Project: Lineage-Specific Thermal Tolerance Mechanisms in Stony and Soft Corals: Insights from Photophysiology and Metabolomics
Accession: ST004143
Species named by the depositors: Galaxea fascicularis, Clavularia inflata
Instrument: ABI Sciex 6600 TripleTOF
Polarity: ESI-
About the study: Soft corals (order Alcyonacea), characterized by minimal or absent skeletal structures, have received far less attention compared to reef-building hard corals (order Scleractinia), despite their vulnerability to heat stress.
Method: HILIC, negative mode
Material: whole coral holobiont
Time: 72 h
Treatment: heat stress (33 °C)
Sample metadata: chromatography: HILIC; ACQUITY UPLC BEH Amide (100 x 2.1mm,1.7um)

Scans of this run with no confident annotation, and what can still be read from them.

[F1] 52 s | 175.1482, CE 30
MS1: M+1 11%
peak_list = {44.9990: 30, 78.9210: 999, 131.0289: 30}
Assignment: Tentative composition C13H19-. May be an in-source fragment. Some main peaks are unassigned, so the spectrum may be mixed.

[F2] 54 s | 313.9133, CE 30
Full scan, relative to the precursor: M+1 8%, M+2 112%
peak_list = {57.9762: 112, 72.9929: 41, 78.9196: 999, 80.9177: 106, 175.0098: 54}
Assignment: Ranked ion formulas (unconfirmed): C7H9BrNO4S2-, score 0.10.

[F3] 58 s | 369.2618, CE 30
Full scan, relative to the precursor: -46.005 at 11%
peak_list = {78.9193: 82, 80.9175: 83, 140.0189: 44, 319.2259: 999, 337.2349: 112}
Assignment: Ranked ion formulas (unconfirmed): C21H37O5-, score 0.37. Precursor loses CH4O to 337.2349.

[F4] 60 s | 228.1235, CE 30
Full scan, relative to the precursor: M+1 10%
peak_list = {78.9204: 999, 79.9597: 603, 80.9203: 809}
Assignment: Tentative composition C11H18NO4-. Some main peaks are unassigned, so the spectrum may be mixed.

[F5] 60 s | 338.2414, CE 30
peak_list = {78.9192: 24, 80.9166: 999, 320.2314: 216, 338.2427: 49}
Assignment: Tentative composition C20H33O4-. The selected precursor is its M+1 isotope peak.

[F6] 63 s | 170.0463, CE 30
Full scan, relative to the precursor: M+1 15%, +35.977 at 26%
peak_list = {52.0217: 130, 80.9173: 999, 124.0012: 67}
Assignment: Tentative composition C7H8NO4-. This ion alone may not settle the call. Some main peaks are unassigned, so the spectrum may be mixed.

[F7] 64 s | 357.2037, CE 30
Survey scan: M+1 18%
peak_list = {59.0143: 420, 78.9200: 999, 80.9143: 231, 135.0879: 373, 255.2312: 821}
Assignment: Tentative composition C22H29O4-. A better scan would help confirm this. Some main peaks are unassigned, so the spectrum may be mixed.

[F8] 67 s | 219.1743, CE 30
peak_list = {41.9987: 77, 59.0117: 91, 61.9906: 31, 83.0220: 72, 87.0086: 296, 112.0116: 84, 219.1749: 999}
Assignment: Tentative composition C15H23O-. May be an in-source fragment. The spectrum may be mixed.
